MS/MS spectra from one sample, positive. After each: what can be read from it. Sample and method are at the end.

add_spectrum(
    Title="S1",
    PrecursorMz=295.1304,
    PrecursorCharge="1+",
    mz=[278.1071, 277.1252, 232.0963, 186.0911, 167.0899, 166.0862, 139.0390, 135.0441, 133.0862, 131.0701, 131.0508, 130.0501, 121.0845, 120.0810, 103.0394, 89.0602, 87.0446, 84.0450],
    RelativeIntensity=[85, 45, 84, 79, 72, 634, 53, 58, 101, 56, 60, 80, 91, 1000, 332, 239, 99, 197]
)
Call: Low-mass fragments fit 139.0390 C7H7O3+, 133.0862 C6H13O3+, 131.0701 C6H11O3+, 130.0501 C5H8NO3+, 120.0810 C8H10N+, 103.0394 C4H7O3+, 89.0602 C4H9O2+, 87.0446 C4H7O2+, 84.0450 C4H6NO+. RT = 1.6 min

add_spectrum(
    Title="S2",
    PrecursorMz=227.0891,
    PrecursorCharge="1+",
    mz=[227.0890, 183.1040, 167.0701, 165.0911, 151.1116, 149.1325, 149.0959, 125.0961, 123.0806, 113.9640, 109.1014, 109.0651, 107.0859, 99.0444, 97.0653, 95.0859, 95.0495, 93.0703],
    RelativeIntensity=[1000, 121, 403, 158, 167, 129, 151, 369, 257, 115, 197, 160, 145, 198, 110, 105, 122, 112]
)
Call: Low-mass fragments fit 125.0961 C8H13O+, 99.0444 C5H7O2+, 97.0653 C6H9O+, 95.0859 C7H11+. RT = 1.6 min

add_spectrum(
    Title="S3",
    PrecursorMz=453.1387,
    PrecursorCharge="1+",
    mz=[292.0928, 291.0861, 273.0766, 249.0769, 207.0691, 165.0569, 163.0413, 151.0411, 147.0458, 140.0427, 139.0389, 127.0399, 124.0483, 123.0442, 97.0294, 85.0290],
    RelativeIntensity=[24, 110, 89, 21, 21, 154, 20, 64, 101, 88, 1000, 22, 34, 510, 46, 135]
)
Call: [M+H]+ of C21H24O11; a weak lead is Catechin 7-O-glucopyranoside, OCC1OC(Oc2cc(O)c3c(c2)OC(c2ccc(O)c(O)c2)C(O)C3)C(O)C(O)C1O or something close to it. Likely class: Flavonoids. RT = 1.6 min.
Annotated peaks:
  85.0290 C4H5O2+
  97.0294 C5H5O2+
  123.0442 C7H7O2+
  139.0389 C7H7O3+
  273.0766 C15H13O5+
  291.0861 C15H15O6+
Possible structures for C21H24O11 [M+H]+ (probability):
  Catechin 7-O-glucopyranoside, OCC1OC(Oc2cc(O)c3c(c2)OC(c2ccc(O)c(O)c2)C(O)C3)C(O)C(O)C1O 50%
  Catechin-5-O-glucoside, OCC1OC(Oc2cc(O)cc3c2CC(O)C(c2ccc(O)c(O)c2)O3)C(O)C(O)C1O 17%
  Catechin 4'-O-glucopyranoside, OCC1OC(Oc2ccc(C3Oc4cc(O)cc(O)c4CC3O)cc2O)C(O)C(O)C1O 7%
  Catechin 3'-glucoside, OCC1OC(Oc2cc(C3Oc4cc(O)cc(O)c4CC3O)ccc2O)C(O)C(O)C1O 5%
  not listed 21%

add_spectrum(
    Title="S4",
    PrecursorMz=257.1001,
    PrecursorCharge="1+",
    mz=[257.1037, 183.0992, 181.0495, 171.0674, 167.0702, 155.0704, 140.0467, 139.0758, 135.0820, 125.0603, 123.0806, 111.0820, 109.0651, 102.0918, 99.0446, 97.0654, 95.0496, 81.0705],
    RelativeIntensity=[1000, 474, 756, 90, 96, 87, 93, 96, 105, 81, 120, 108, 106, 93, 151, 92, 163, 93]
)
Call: Mass differences fit C2H2O3 to 183.0992. Low-mass fragments fit 102.0918 C5H12NO+, 99.0446 C5H7O2+, 97.0654 C6H9O+, 95.0496 C6H7O+, 81.0705 C6H9+. RT = 1.6 min

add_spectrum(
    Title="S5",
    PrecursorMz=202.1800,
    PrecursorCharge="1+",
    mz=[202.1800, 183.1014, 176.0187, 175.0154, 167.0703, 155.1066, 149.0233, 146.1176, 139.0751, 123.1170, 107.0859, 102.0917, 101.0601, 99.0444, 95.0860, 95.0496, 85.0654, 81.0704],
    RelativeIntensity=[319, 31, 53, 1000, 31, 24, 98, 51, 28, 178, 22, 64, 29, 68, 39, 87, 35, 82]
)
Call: Ion formula probably C11H24NO2+. Much of the strong signal is not assigned to this ion. RT = 1.6 min

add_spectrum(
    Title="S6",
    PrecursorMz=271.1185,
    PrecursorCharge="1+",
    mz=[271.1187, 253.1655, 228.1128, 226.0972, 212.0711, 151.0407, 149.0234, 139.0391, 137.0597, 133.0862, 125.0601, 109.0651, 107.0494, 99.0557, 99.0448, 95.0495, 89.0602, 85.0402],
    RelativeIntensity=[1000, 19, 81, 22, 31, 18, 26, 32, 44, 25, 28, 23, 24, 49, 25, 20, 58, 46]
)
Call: Mass differences fit HNCO to 228.1128, CH3NO to 226.0972, C6H10O4 to 125.0601, C6H10O5 to 109.0651. Low-mass fragments fit 139.0391 C7H7O3+, 133.0862 C6H13O3+, 125.0601 C7H9O2+, 109.0651 C7H9O+, 107.0494 C7H7O+, 99.0557 C4H7N2O+, 99.0448 C5H7O2+, 95.0495 C6H7O+, 89.0602 C4H9O2+, 85.0402 C3H5N2O+. RT = 1.6 min

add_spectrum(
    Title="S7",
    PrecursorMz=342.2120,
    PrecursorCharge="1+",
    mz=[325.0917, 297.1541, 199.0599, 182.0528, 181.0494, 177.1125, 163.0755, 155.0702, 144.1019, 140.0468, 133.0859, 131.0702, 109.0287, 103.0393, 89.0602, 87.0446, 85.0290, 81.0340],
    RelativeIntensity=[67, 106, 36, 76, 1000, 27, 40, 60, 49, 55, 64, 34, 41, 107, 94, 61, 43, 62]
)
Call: Ion formula probably C14H32NO8+. RT = 1.7 min.
Annotated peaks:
  81.0340 C5H5O+
  85.0290 C4H5O2+
  87.0446 C4H7O2+
  89.0602 C4H9O2+
  103.0393 C4H7O3+
  109.0287 C6H5O2+
  133.0859 C6H13O3+
  155.0702 C8H11O3+
  163.0755 C10H11O2+
  181.0494 C9H9O4+
  297.1541 C12H25O8+ (C2H7N lost)

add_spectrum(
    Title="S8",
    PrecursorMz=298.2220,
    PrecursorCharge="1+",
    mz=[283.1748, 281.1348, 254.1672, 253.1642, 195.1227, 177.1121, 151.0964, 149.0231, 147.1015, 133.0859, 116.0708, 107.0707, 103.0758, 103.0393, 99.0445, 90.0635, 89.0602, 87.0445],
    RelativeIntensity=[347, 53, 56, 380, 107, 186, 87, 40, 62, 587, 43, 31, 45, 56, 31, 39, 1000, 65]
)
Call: C13H32NO6+; most likely C13H28O6 as [M+NH4]+. No structure assigned. RT = 1.7 min.
Annotated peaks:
  87.0445 C4H7O2+
  89.0602 C4H9O2+
  103.0393 C4H7O3+
  103.0758 C5H11O2+
  133.0859 C6H13O3+
  147.1015 C7H15O3+
  151.0964 C6H15O4+
  195.1227 C8H19O5+
  253.1642 C11H25O6+ (C2H7N lost)

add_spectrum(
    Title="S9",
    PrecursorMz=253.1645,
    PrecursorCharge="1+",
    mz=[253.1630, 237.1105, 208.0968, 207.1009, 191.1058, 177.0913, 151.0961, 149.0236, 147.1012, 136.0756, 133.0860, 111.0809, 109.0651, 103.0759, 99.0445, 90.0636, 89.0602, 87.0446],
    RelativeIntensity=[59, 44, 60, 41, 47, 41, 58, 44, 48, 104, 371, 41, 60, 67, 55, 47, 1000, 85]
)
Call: C11H25O6+; most likely C11H24O6 as [M+H]+. No structure assigned. This scan alone may not settle the call. RT = 1.7 min.
Annotated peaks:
  87.0446 C4H7O2+
  89.0602 C4H9O2+
  99.0445 C5H7O2+
  103.0759 C5H11O2+
  109.0651 C7H9O+
  111.0809 C7H11O+
  133.0860 C6H13O3+
  147.1012 C7H15O3+
  151.0961 C6H15O4+
  253.1630 precursor

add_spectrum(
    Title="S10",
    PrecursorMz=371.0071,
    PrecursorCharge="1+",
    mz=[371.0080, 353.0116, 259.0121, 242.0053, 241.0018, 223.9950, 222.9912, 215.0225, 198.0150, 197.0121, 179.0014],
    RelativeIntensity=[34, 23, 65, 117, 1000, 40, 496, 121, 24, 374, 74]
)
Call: Reads as metal adduct ion. RT = 1.7 min

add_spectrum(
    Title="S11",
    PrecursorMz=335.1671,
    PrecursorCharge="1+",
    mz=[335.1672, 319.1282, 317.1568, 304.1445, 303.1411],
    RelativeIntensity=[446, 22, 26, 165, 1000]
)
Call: Formula candidates: C19H27O3S+ (score 0.23, explains 59%); C13H28NaO8+ (score 0.17, explains 59%). Mass differences fit CH4O to 303.1411. RT = 1.7 min

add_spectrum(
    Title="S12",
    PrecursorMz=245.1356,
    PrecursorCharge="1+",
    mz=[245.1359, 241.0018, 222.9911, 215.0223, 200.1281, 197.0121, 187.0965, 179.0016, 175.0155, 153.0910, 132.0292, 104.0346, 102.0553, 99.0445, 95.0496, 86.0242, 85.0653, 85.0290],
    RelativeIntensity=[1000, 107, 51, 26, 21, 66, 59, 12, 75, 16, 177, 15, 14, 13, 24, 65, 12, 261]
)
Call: Ion formula probably C10H22NaO5+. Another ion of the same compound would help confirm this. RT = 1.7 min

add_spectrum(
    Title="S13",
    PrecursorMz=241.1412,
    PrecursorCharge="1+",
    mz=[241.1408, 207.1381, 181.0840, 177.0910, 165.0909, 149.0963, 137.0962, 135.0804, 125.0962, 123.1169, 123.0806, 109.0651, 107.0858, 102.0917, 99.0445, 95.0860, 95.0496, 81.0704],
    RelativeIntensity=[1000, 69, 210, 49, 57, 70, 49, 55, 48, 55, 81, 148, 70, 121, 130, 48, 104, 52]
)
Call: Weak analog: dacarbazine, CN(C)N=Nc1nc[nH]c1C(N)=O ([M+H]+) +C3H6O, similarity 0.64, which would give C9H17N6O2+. Low-mass fragments fit 102.0917 C5H12NO+. RT = 1.7 min

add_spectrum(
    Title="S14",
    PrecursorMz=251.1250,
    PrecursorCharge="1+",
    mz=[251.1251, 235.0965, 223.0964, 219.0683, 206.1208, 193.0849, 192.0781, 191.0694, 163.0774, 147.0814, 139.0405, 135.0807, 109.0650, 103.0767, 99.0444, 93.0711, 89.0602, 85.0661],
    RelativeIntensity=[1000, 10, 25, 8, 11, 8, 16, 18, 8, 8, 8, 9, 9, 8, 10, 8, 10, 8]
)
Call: Ion formula probably C12H20NaO4+. This scan alone may not settle the call. RT = 1.8 min

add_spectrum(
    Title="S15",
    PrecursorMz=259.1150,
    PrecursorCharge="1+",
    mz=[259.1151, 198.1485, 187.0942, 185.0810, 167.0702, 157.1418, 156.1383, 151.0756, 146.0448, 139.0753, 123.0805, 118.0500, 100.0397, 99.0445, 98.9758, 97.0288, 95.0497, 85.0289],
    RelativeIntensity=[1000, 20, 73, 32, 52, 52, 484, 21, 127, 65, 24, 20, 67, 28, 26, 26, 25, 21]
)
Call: Low-mass fragments fit 95.0497 C6H7O+. RT = 1.8 min

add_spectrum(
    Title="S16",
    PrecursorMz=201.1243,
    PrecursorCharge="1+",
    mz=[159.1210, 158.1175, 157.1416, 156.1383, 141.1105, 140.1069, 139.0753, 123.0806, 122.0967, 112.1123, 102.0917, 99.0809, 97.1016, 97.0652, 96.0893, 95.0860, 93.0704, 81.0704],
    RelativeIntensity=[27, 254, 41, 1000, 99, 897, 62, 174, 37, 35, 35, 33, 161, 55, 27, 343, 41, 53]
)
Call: Low-mass fragments fit 158.1175 C8H16NO2+, 140.1069 C8H14NO+, 123.0806 C8H11O+, 97.1016 C7H13+, 97.0652 C6H9O+, 95.0860 C7H11+, 81.0704 C6H9+. RT = 1.8 min

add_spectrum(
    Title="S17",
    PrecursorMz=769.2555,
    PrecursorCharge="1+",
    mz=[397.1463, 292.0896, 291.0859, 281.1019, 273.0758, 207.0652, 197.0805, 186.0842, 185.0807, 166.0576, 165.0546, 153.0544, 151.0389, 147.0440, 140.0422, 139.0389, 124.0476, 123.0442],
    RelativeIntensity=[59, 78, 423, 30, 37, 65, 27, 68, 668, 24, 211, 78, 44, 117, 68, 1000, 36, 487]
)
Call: Ion formula probably C35H45O19+. RT = 1.8 min.
Annotated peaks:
  123.0442 C7H7O2+
  139.0389 C7H7O3+
  147.0440 C9H7O2+
  151.0389 C8H7O3+
  153.0544 C8H9O3+
  165.0546 C9H9O3+
  185.0807 C9H13O4+
  207.0652 C11H11O4+
  291.0859 C15H15O6+

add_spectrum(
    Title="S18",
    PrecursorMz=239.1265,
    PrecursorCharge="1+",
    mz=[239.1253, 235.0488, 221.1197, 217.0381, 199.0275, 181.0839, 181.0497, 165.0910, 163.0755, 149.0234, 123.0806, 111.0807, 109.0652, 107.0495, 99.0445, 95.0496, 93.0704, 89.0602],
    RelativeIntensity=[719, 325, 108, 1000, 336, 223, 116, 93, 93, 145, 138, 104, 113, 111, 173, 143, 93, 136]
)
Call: Low-mass fragments fit 123.0806 C8H11O+, 111.0807 C7H11O+, 109.0652 C7H9O+, 107.0495 C7H7O+, 99.0445 C5H7O2+, 95.0496 C6H7O+, 93.0704 C7H9+, 89.0602 C4H9O2+. RT = 1.8 min

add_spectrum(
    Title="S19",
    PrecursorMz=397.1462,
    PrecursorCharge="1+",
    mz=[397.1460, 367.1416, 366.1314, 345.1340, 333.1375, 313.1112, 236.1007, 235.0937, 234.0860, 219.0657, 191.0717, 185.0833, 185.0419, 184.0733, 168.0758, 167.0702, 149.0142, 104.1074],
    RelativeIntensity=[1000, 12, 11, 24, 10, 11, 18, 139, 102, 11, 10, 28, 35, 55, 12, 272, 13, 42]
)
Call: C17H26NaO9+; most likely C17H26O9 as [M+Na]+. No structure assigned. RT = 1.8 min.
Annotated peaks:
  167.0702 C9H11O3+
  184.0733 C9H12O4+•
  185.0419 C6H10NaO5+
  234.0860 C11H15NaO4+•
  235.0937 C11H16NaO4+
  397.1460 precursor
Possible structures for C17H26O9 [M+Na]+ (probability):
  Dihydrosyringin, COc1cc(CCCO)cc(OC)c1OC1OC(CO)C(O)C(O)C1O 25%
  not listed 75%

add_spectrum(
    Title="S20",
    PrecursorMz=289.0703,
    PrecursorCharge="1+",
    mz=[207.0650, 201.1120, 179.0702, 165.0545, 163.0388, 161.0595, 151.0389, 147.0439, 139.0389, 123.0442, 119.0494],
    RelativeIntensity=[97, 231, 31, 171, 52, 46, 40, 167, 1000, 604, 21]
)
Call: C15H13O6+; most likely C15H12O6 as [M+H]+. No structure assigned. Likely class: Flavonoids. RT = 1.8 min.
Annotated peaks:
  123.0442 C7H7O2+
  139.0389 C7H7O3+
  147.0439 C9H7O2+
  161.0595 C10H9O2+
  163.0388 C9H7O3+
  165.0545 C9H9O3+
  207.0650 C11H11O4+ (C4H2O2 lost)
Possible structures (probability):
  O=C1C=CC(C2Oc3cc(O)cc(O)c3CC2O)=CC1=O as [M+H]+ 18%
  Epigallocatechin, Oc1cc(O)c2c(c1)OC(c1cc(O)c(O)c(O)c1)C(O)C2 as [M+H-H2O]+ 5%
  Oc1ccc2c(c1)OC1c3c(O)cc(O)cc3OC2C1O as [M+H]+ 3%
  not listed 74%

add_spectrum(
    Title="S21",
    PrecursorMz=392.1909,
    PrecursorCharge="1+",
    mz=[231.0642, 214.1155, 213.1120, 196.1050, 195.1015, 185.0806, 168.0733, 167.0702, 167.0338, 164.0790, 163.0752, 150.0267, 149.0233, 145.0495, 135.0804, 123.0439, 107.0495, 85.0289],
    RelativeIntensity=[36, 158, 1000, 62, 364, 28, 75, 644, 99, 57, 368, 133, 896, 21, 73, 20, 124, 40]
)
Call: [M+NH4]+ of C17H26O9; a weak lead is Dihydrosyringin, COc1cc(CCCO)cc(OC)c1OC1OC(CO)C(O)C(O)C1O or something close to it. Likely class: Organooxygen compounds. RT = 1.8 min.
Annotated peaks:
  107.0495 C7H7O+
  135.0804 C9H11O+
  149.0233 C8H5O3+
  163.0752 C10H11O2+
  167.0338 C8H7O4+
  167.0702 C9H11O3+
  195.1015 C11H15O3+
  213.1120 C11H17O4+
Possible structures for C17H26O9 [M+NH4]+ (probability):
  Dihydrosyringin, COc1cc(CCCO)cc(OC)c1OC1OC(CO)C(O)C(O)C1O 62%
  not listed 38%

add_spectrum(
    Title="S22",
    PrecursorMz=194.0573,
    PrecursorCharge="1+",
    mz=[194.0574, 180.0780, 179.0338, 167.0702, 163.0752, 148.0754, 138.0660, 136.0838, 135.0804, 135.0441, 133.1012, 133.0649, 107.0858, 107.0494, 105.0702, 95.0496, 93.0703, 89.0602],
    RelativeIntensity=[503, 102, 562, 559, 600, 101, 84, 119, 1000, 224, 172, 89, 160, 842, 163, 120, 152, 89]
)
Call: Low-mass fragments fit 138.0660 C6H8N3O+, 95.0496 C6H7O+, 89.0602 C4H9O2+. RT = 1.9 min

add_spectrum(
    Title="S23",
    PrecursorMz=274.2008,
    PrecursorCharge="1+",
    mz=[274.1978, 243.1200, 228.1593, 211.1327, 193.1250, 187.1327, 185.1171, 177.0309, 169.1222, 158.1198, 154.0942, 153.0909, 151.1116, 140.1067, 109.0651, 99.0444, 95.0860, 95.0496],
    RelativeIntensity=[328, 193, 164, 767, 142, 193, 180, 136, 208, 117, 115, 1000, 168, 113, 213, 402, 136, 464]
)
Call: Ion formula probably C14H28NO4+. RT = 1.9 min.
Annotated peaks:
  95.0496 C6H7O+
  95.0860 C7H11+
  99.0444 C5H7O2+
  109.0651 C7H9O+
  169.1222 C10H17O2+
  185.1171 C10H17O3+ (C4H11NO lost)
  187.1327 C10H19O3+ (C4H9NO lost)
  211.1327 C12H19O3+ (C2H9NO lost)
  228.1593 C12H22NO3+ (C2H6O lost)

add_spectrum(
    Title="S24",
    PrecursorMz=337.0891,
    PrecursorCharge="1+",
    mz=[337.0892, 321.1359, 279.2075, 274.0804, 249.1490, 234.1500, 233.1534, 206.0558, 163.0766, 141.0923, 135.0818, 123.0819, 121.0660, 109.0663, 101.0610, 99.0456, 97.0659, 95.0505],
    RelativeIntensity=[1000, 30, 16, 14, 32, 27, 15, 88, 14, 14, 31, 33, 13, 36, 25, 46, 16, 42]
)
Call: Composition C14H18NaO8+; not identified further. Another ion of the same compound would help confirm this. RT = 1.9 min

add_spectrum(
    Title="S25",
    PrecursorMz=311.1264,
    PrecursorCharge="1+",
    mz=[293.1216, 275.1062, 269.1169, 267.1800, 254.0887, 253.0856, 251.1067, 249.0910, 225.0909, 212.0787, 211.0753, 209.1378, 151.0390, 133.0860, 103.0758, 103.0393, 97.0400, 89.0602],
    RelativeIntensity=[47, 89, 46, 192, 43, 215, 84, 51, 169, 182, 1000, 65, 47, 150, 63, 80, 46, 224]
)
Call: Low-mass fragments fit 133.0860 C6H13O3+, 103.0758 C5H11O2+, 103.0393 C4H7O3+, 89.0602 C4H9O2+. RT = 2.0 min

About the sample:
Source given for the study: environmental samples
Acquired on: Q-Exactive
Preparation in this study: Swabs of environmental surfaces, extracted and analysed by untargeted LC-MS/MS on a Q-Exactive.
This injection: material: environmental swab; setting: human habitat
Project: MS Human Habitat Group 2
MassIVE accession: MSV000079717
